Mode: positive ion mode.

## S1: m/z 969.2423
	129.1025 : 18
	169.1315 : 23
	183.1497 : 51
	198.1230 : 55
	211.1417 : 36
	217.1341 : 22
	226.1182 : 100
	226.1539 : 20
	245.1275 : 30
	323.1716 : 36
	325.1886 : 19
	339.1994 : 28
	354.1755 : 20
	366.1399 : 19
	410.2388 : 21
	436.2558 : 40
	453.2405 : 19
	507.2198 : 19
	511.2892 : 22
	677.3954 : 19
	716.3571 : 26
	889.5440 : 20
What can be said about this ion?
Low-mass fragments fit 129.1025 C6H13N2O+. No formula scored well. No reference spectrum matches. Eluted at 5.0 min.

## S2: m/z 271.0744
	124.0726 : 11
	134.0595 : 95 (C8H8NO+)
	135.0626 : 12
	138.0538 : 19 (C7H8NO2+)
	146.0576 : 7
	149.0706 : 46 (C8H9N2O+)
	150.0554 : 27 (C8H8NO2+)
	152.0701 : 100 (C8H10NO2+)
	153.0737 : 13
	161.0693 : 13
	163.0838 : 9
	164.0659 : 7
	166.0792 : 7
	173.0683 : 13
	174.0754 : 10 (C7H12NO4+)
	175.0857 : 63 (C10H11N2O+)
	176.0969 : 25
	189.0640 : 7
	219.0753 : 41 (C11H11N2O3+)
	220.0801 : 20
	227.0850 : 17 (C10H15N2O2S+)
	271.0750 : 8 (C11H15N2O4S+ precursor)
Which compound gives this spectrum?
Tentatively Cc1ncc(CO)c(C2NC(C(=O)O)CS2)c1O (C11H14N2O4S, [M+H]+). Eluted at 0.4 min.
Ranked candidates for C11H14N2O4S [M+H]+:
- Cc1ncc(CO)c(C2NC(C(=O)O)CS2)c1O: 0.53
- Cc1ncc(CO)c(C=NC(CS)C(=O)O)c1O (in silico): 0.07
- other: 0.40

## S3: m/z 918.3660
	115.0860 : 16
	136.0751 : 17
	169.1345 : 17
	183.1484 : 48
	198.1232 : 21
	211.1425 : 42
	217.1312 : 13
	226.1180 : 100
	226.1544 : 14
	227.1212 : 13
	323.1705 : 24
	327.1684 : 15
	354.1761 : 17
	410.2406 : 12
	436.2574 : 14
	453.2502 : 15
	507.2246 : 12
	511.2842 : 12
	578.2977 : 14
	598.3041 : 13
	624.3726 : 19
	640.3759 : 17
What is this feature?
Low-mass fragments fit 115.0860 C5H11N2O+. No formula scored well. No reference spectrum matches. Eluted at 5.0 min.

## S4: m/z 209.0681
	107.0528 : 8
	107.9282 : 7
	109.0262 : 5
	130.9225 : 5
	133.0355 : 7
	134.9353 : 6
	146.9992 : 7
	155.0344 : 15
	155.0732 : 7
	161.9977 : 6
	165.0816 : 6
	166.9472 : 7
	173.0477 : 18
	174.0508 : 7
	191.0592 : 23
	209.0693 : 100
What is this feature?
Mass differences fit 2 H2O to 173.0477. Low-mass fragments fit 155.0344 C7H7O4+. No formula scored well. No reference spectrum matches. Eluted at 3.9 min.

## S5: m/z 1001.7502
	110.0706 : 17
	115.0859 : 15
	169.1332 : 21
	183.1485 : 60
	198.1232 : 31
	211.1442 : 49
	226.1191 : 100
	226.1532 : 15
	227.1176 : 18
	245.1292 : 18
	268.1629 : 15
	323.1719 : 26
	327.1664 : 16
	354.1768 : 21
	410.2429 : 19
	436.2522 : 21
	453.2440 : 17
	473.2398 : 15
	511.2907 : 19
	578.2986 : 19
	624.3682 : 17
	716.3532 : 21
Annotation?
Low-mass fragments fit 115.0859 C5H11N2O+, 110.0706 C5H8N3+. Commonly read as 110.0706 (histidine immonium), though other structures fit. No formula scored well. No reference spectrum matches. Eluted at 5.0 min.

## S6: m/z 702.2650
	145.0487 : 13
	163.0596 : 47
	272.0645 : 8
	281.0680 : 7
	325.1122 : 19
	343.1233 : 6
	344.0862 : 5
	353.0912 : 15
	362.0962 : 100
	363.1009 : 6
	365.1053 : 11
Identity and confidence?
No formula scored well. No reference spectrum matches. Eluted at 0.4 min.

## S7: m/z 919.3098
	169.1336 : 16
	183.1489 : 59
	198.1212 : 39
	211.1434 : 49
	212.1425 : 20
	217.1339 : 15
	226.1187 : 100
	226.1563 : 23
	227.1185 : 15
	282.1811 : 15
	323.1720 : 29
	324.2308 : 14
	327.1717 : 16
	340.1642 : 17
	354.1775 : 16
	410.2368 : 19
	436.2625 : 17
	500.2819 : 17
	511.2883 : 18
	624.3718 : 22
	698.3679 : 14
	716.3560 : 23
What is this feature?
Low-mass fragments fit 169.1336 C9H17N2O+. No formula scored well. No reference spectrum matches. Eluted at 5.0 min.

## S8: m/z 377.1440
	130.9986 : 8
	145.0713 : 5 (C4H9N4O2+)
	149.0586 : 5 (C9H9O2+)
	151.0047 : 5
	167.0223 : 9
	172.0871 : 19 (C10H10N3+)
	173.0893 : 5
	198.0690 : 5
	200.0832 : 9
	203.0529 : 5
	207.9883 : 4
	216.0786 : 15 (C13H12O3+•)
	243.0872 : 100 (C12H11N4O2+ from *n1c2nc(=O)[nH]c(=O)c-2nc2cc(C)c(C)cc21)
	244.0889 : 19
	346.8498 : 4
	351.9533 : 4
	359.1375 : 9
	377.1459 : 14 (C17H21N4O6+ precursor)
What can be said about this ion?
[M+H]+ of C17H20N4O6, probably Riboflavin, Cc1cc2nc3c(=O)[nH]c(=O)nc-3n(CC(O)C(O)C(O)CO)c2cc1C. Eluted at 2.8 min.
Ranked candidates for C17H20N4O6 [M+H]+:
- Riboflavin, Cc1cc2nc3c(=O)[nH]c(=O)nc-3n(CC(O)C(O)C(O)CO)c2cc1C: 0.90
- other: 0.10

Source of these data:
Species: Homo sapiens
Mass spectrometer: maXis
Extract: methanol-water (4:1)
Clinical group: healthy
Material: breast milk
Method: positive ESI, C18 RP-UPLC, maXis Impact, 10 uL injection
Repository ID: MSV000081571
